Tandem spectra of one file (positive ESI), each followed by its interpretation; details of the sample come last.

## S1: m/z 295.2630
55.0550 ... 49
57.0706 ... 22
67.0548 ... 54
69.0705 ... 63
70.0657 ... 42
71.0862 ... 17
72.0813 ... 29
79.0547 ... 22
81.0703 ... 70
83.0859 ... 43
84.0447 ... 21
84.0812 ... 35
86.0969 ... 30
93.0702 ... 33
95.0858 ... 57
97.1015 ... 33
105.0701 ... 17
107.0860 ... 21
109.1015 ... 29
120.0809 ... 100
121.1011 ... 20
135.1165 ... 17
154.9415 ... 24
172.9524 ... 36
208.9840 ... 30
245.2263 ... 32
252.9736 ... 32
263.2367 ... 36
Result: Precursor loses CH4O to 263.2367. Fragments with one fitting formula: 135.1165 C10H15+, 121.1011 C9H13+, 109.1015 C8H13+, 107.0860 C8H11+, 97.1015 C7H13+, 95.0858 C7H11+, 93.0702 C7H9+, 86.0969 C5H12N+, 84.0812 C5H10N+, 84.0447 C4H6NO+, 83.0859 C6H11+, 81.0703 C6H9+, 79.0547 C6H7+, 72.0813 C4H10N+, 71.0862 C5H11+, 70.0657 C4H8N+, 69.0705 C5H9+, 67.0548 C5H7+, 57.0706 C4H9+, 55.0550 C4H7+. RT = 47 s

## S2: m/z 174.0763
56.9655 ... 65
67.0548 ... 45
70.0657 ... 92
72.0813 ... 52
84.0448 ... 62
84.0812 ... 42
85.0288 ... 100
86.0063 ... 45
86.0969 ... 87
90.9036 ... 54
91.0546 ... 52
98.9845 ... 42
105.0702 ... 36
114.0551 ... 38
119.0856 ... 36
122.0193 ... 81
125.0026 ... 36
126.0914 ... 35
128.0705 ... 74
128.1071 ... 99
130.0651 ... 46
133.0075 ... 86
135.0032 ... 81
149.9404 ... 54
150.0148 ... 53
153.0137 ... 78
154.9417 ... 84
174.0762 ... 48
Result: Composition C7H12NO4+; not identified further. A better scan would help confirm this. RT = 47 s

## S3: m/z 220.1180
56.9654 ... 6
57.0706 ... 8 "C4H9+"
60.0451 ... 22 "C2H6NO+"
67.0548 ... 8 "C5H7+"
69.0704 ... 7 "C5H9+"
70.0294 ... 8 "C3H4NO+"
72.0449 ... 11 "C3H6NO+"
72.0813 ... 6 "C4H10N+"
85.0652 ... 11 "C5H9O+"
86.0968 ... 16 "C5H12N+"
90.0554 ... 100 "C3H8NO2+"
95.0495 ... 8 "C6H7O+"
98.0240 ... 13 "C4H4NO2+"
116.0344 ... 13 "C4H6NO3+ from *C(=O)NCCC(=O)O"
124.0758 ... 18 "C7H10NO+ (loss of C2H8O4)"
132.1018 ... 15 "C6H14NO2+ (loss of C3H4O3)"
136.9310 ... 19
142.0862 ... 6 "C7H12NO2+ (loss of C2H6O3)"
154.9417 ... 43
158.0598 ... 7
172.9527 ... 53
173.1282 ... 6
175.0868 ... 10
184.0968 ... 18 "C9H14NO3+ (loss of 2 H2O)"
190.9647 ... 9
195.9694 ... 8
202.1072 ... 31 "C9H16NO4+ (loss of H2O)"
220.1177 ... 48 "C9H18NO5+ (precursor)"
Result: Likely pantothenic acid, CC(C)(CO)C(O)C(=O)NCCC(=O)O (C9H17NO5, [M+H]+). RT = 48 s.
Candidates for C9H17NO5 [M+H]+, with the chance of each: pantothenic acid, CC(C)(CO)C(O)C(=O)NCCC(=O)O, p=84% | something else, p=16%

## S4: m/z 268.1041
55.0550 ... 8 "C4H7+"
56.9654 ... 6
57.0706 ... 13 "C4H9+"
60.0451 ... 6 "C2H6NO+"
67.0548 ... 10 "C5H7+"
69.0705 ... 10 "C5H9+"
70.0658 ... 22 "C4H8N+"
71.0860 ... 8 "C5H11+"
72.0814 ... 9 "C4H10N+"
79.0548 ... 6 "C6H7+"
81.0704 ... 13 "C6H9+"
83.0860 ... 6 "C6H11+"
84.0813 ... 21 "C5H10N+"
86.0969 ... 11
91.0547 ... 6 "C7H7+"
93.0703 ... 6 "C7H9+"
95.0859 ... 15 "C7H11+"
105.0701 ... 6
110.0714 ... 11 "C5H8N3+"
120.0445 ... 45 "C7H6NO+"
120.0813 ... 6 "C8H10N+"
129.1026 ... 8
136.0618 ... 100 "C5H6N5+"
137.0458 ... 43 "C5H5N4O+"
154.9418 ... 11
172.9524 ... 18
251.2003 ... 6
268.1034 ... 8 "C10H14N5O4+ (precursor)"
Result: Likely Adenosine, Nc1ncnc2c1ncn2C1OC(CO)C(O)C1O or a close isomer (C10H13N5O4, [M+H]+). A better scan would help confirm this. RT = 48 s.
Candidates for C10H13N5O4 [M+H]+, with the chance of each: Adenosine, Nc1ncnc2c1ncn2C1OC(CO)C(O)C1O, p=43% | something else, p=57%

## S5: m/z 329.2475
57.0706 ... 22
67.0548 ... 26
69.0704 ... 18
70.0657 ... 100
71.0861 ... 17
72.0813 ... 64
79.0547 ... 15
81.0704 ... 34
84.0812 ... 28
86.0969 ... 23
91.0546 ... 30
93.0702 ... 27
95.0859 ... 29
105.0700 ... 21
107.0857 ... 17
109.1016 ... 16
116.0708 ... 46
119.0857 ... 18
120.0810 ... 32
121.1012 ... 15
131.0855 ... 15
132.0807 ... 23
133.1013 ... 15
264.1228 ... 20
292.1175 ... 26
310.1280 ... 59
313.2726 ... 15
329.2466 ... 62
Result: Fragments with one fitting formula: 133.1013 C10H13+, 131.0855 C10H11+, 121.1012 C9H13+, 120.0810 C8H10N+, 119.0857 C9H11+, 116.0708 C5H10NO2+, 109.1016 C8H13+, 107.0857 C8H11+, 105.0700 C8H9+, 95.0859 C7H11+, 93.0702 C7H9+, 91.0546 C7H7+, 86.0969 C5H12N+, 84.0812 C5H10N+, 81.0704 C6H9+, 79.0547 C6H7+, 72.0813 C4H10N+, 71.0861 C5H11+, 70.0657 C4H8N+, 69.0704 C5H9+, 67.0548 C5H7+, 57.0706 C4H9+. RT = 48 s

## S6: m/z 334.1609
60.0451 ... 44 "C2H6NO+"
60.0815 ... 14 "C3H10N+"
67.0548 ... 13 "C5H7+"
70.0657 ... 37 "C4H8N+"
72.0814 ... 19 "C4H10N+"
81.0703 ... 18 "C6H9+"
84.0449 ... 47 "C4H6NO+"
84.0813 ... 35 "C5H10N+"
85.0289 ... 51 "C4H5O2+"
86.0969 ... 100 "C5H12N+"
95.0860 ... 12 "C7H11+"
97.0288 ... 12 "C5H5O2+"
112.0507 ... 34 "C4H6N3O+"
114.0666 ... 20 "C4H8N3O+"
115.0502 ... 22 "C4H7N2O2+"
129.1021 ... 16 "C6H13N2O+"
130.0499 ... 27 "C5H8NO3+"
132.1017 ... 30 "C6H14NO2+"
136.0621 ... 15
137.0594 ... 18 "C8H9O2+"
152.0567 ... 31
154.9414 ... 23
157.0607 ... 39 "C6H9N2O3+"
172.9522 ... 41
175.0713 ... 20 "C6H11N2O4+"
201.1230 ... 12 "C9H17N2O3+"
203.0660 ... 40 "C7H11N2O5+"
252.9187 ... 18
Result: Likely formula C13H23N3O7 ([M+H]+, ion C13H24N3O7+). RT = 48 s.
Candidates for C13H23N3O7 [M+H]+, with the chance of each: Ser-Asp-Ile, CCC(C)C(NC(=O)C(CC(=O)O)NC(=O)C(N)CO)C(=O)O, p=28% | Ser-Asp-Leu, CC(C)CC(NC(=O)C(CC(=O)O)NC(=O)C(N)CO)C(=O)O, p=4% | something else, p=68%

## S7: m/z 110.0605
53.0393 ... 4 "C4H5+ (loss of C2H3NO)"
55.0185 ... 2 "C3H3O+ (loss of C3H5N)"
55.0549 ... 7 "C4H7+ (loss of C2HNO)"
56.9655 ... 3
57.0454 ... 1
65.0392 ... 4 "C5H5+ (loss of CH3NO)"
67.0422 ... 2
67.0548 ... 7 "C5H7+ (loss of HNCO)"
68.0500 ... 6 "C4H6N+ (loss of C2H2O)"
69.0342 ... 1 "C4H5O+ (loss of C2H3N)"
77.0132 ... 2
80.0500 ... 3 "C5H6N+ (loss of CH2O)"
81.0339 ... 6 "C5H5O+ (loss of CH3N)"
81.0703 ... 2
82.0531 ... 4
82.0656 ... 13 "C5H8N+ (loss of CO)"
83.0496 ... 6 "C5H7O+ (loss of HCN)"
83.0608 ... 6
84.0154 ... 3
84.0812 ... 2
87.0044 ... 5
88.0046 ... 7
89.0025 ... 1
92.0498 ... 2 "C6H6N+ (loss of H2O)"
93.0206 ... 1
97.0098 ... 4
108.0445 ... 1
110.0602 ... 100 "C6H8NO+ (precursor)"
Result: Ion formula probably C6H8NO+. A better scan would help confirm this. RT = 48 s

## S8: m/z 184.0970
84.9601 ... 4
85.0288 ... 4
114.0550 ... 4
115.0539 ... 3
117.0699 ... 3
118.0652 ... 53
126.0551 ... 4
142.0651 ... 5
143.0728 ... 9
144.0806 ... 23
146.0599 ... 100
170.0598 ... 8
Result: Ion formula probably C9H14NO3+. Possibly formed in the source. RT = 49 s

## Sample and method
Source: Mus musculus
Acquired on: Q Exactive Plus
Material: oesophagus
Health: acute Chagas disease
Treatment: infected, carnitine
Strain: C3H/HeJ
Time: 17 days after infection
Method: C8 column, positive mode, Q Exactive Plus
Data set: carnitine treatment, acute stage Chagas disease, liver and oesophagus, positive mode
